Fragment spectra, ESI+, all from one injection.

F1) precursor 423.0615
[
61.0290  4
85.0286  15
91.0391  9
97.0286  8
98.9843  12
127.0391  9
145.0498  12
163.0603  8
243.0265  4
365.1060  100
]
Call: Small ions: 163.0603 C6H11O5+, 145.0498 C6H9O4+, 127.0391 C6H7O3+, 91.0391 C3H7O3+, 85.0286 C4H5O2+. RT = 44 s

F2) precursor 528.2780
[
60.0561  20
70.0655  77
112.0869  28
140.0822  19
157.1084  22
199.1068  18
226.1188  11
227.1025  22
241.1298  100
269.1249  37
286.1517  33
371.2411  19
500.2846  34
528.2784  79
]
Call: Best ion formula, uncertain: C22H38N7O8+. RT = 61 s

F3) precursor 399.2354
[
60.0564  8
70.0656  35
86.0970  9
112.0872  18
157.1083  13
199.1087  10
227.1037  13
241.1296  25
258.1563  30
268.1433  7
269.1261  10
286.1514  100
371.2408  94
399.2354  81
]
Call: Precursor loses CO to 371.2408. Best ion formula, uncertain: C17H31N6O5+. RT = 63 s

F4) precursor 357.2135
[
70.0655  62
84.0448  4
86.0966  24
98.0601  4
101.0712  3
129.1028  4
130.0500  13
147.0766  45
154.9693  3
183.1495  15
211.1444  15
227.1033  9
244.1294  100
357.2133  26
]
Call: [M+H]+ of C16H28N4O5; a weak lead is Ile-Pro-Gln, CCC(C)C(N)C(=O)N1CCCC1C(=O)NC(CCC(N)=O)C(=O)O or something close to it. RT = 67 s.
Ranked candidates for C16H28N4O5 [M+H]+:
- 38% Ile-Pro-Gln, CCC(C)C(N)C(=O)N1CCCC1C(=O)NC(CCC(N)=O)C(=O)O
- 20% Leu-Pro-Gln, CC(C)CC(N)C(=O)N1CCCC1C(=O)NC(CCC(N)=O)C(=O)O
- 42% none of these

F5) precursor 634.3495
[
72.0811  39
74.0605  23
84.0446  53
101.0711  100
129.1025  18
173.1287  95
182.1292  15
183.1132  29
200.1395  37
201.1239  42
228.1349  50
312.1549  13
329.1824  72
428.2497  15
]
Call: Small ions: 173.1287 C8H17N2O2+, 101.0711 C4H9N2O+, 84.0446 C4H6NO+, 74.0605 C3H8NO+, 72.0811 C4H10N+. RT = 76 s

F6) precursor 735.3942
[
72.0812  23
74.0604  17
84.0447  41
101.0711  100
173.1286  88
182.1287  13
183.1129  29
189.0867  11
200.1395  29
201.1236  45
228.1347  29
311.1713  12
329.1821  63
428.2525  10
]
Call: Small ions: 173.1286 C8H17N2O2+, 101.0711 C4H9N2O+, 84.0447 C4H6NO+, 74.0604 C3H8NO+, 72.0812 C4H10N+. RT = 87 s

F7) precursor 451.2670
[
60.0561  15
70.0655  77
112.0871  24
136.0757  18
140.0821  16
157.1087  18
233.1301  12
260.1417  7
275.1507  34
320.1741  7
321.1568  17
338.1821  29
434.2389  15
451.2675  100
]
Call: [M+H]+ of C21H34N6O5; a weak lead is Arg-Tyr-Ile, CCC(C)C(NC(=O)C(Cc1ccc(O)cc1)NC(=O)C(N)CCCN=C(N)N)C(=O)O or something close to it. RT = 174 s

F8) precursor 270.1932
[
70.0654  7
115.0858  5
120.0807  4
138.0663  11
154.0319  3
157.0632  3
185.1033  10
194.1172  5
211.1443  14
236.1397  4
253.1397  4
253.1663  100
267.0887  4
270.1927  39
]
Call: Precursor loses NH3 to 253.1663. Ion C12H24N5O2+, likely [M+H]+ of C12H23N5O2; structure open. Likely class: Carboxylic acids and derivatives. RT = 186 s.
Ranked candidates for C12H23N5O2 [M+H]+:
- 15% cyclo(L-Leu-Arg), CC(C)CC1NC(=O)C(CCCNC(=N)N)NC1=O
- 3% CCC(C)C1NC(=O)C(CCCNC(=N)N)NC1=O (in silico)
- 82% none of these

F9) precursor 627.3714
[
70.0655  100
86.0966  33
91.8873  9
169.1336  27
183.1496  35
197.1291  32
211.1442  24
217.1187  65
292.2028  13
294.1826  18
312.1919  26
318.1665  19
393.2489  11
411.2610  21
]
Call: [M+H]+ of C29H50N6O9; a weak lead is CCC(C)C(NC(=O)C1CCCN1C(=O)C(N)C(C)C)C(=O)NC(C(=O)N1CCCC1C(=O)NC(C(=O)O)C(C)O)C(C)O or something close to it. RT = 202 s.
Ranked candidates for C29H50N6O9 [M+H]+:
- 12% CCC(C)C(NC(=O)C1CCCN1C(=O)C(N)C(C)C)C(=O)NC(C(=O)N1CCCC1C(=O)NC(C(=O)O)C(C)O)C(C)O
- 3% CC(C)CC(NC(=O)C1CCCN1C(=O)C(N)C(C)C)C(=O)NC(C(=O)N1CCCC1C(=O)NC(C(=O)O)C(C)O)C(C)O (in silico)
- 85% none of these

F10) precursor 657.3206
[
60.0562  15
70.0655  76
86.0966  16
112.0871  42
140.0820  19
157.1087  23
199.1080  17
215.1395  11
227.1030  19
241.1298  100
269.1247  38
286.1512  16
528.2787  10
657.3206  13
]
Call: Precursor loses C5H7NO3 to 528.2787. Small ions: 157.1087 C6H13N4O+, 140.0820 C6H10N3O+, 112.0871 C5H10N3+, 86.0966 C5H12N+, 70.0655 C4H8N+. RT = 220 s

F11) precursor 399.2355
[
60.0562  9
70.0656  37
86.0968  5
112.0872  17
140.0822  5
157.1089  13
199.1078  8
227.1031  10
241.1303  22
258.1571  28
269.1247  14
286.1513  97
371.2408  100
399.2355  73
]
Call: Precursor loses CO to 371.2408. Best ion formula, uncertain: C17H31N6O5+. RT = 221 s

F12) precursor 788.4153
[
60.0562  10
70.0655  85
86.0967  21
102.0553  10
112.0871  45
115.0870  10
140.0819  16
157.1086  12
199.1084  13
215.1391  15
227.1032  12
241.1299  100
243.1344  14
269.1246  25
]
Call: Best ion formula, uncertain: C33H58N9O13+. RT = 221 s

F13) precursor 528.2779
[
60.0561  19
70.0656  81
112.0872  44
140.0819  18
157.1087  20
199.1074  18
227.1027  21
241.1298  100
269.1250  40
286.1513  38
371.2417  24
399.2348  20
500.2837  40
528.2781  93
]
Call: Precursor loses CO to 500.2837, C5H7NO3 to 399.2348. Best ion formula, uncertain: C22H38N7O8+. RT = 221 s

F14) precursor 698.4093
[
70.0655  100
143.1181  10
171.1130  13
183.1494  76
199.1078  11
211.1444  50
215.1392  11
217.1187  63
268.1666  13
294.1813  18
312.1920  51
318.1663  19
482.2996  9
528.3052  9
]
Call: Ion C32H56N7O10+, likely [M+H]+ of C32H55N7O10; structure open. RT = 226 s

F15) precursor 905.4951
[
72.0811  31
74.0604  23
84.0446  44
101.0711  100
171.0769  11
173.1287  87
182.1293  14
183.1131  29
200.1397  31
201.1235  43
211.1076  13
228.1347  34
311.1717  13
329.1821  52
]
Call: Best ion formula, uncertain: C38H69N10O15+. RT = 233 s

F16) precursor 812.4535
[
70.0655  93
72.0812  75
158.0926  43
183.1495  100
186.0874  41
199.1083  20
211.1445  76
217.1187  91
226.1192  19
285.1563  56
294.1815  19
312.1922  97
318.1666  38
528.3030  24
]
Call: Best ion formula, uncertain: C36H62N9O12+. RT = 239 s

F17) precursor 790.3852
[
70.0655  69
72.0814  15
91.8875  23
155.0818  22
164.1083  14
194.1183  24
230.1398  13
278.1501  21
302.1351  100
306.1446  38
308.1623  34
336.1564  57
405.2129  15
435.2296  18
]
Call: Small ions: 155.0818 C7H11N2O2+, 70.0655 C4H8N+. RT = 242 s

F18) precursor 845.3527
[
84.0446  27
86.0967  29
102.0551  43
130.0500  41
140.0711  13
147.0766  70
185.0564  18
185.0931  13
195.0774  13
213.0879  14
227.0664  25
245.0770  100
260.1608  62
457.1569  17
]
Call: Small ions: 147.0766 C5H11N2O3+, 130.0500 C5H8NO3+, 102.0551 C4H8NO2+, 86.0967 C5H12N+, 84.0446 C4H6NO+. RT = 246 s

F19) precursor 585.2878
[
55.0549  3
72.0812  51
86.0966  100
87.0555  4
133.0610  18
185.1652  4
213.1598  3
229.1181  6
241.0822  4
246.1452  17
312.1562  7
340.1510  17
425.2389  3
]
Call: Best ion formula, uncertain: C25H41N6O10+. Another ion of the same compound would help confirm this. RT = 249 s

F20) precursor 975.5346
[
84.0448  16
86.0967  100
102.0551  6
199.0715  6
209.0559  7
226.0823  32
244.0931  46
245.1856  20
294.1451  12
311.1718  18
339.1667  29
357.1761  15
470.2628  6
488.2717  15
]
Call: Best ion formula, uncertain: C42H75N10O16+. Another ion of the same compound would help confirm this. RT = 250 s

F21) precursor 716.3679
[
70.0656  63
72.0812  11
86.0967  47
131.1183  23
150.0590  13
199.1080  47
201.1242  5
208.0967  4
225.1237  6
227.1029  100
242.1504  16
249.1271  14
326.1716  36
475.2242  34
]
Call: Small ions: 131.1183 C6H15N2O+, 86.0967 C5H12N+, 72.0812 C4H10N+, 70.0656 C4H8N+. RT = 257 s

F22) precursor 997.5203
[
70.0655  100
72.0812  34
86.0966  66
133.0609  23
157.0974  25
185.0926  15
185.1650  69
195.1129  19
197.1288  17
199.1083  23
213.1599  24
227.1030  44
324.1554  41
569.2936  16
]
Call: Ion C44H73N10O16+, likely [M+H]+ of C44H72N10O16; structure open. RT = 266 s

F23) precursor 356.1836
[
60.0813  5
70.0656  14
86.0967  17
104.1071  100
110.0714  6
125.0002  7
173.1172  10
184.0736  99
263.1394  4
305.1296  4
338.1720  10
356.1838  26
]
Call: Likely the lipid LPC 6:0 (C14H30NO7P, [M+H]+). RT = 267 s

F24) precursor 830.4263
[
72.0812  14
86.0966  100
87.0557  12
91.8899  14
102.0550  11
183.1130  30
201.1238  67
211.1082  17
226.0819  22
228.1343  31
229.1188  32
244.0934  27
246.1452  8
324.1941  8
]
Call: Ion C35H60N9O14+, likely [M+H]+ of C35H59N9O14; structure open. RT = 271 s

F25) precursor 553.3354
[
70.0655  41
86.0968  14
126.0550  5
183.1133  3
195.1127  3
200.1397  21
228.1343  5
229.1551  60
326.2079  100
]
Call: Best ion formula, uncertain: C26H45N6O7+. The call may need more than this one scan. RT = 278 s

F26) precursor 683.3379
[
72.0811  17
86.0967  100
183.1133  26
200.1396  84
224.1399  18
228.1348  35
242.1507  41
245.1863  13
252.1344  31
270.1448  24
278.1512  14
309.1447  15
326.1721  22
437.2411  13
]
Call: Small ions: 86.0967 C5H12N+, 72.0811 C4H10N+. RT = 281 s

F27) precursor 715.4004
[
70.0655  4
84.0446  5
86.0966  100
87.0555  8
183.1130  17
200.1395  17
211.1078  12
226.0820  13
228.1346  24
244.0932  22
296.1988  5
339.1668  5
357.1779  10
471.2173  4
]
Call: Ion C31H55N8O11+, likely [M+H]+ of C31H54N8O11; structure open. RT = 292 s

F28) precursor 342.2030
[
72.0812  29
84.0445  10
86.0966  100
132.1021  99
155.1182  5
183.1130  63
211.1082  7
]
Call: Ion C16H28N3O5+, likely [M+H]+ of C16H27N3O5; structure open. RT = 299 s.
Ranked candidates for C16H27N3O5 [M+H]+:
- 9% CC(C)CC(NC(=O)C(NC(=O)C1CCC(=O)N1)C(C)C)C(=O)O (in silico)
- 4% CCC(C)C(NC(=O)C(NC(=O)C1CCC(=O)N1)C(C)C)C(=O)O (in silico)
- 87% none of these

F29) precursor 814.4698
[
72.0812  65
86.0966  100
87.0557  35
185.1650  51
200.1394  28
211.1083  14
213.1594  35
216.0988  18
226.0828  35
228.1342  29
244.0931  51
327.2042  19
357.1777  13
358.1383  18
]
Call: Small ions: 87.0557 C3H7N2O+, 86.0966 C5H12N+, 72.0812 C4H10N+. RT = 311 s

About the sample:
Mass spectrometer: Q Exactive
Extract: methanol-water 1:1
Material: Cheese
Method: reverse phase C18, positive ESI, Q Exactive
Dataset: Burger ingredients common human diet
Tags: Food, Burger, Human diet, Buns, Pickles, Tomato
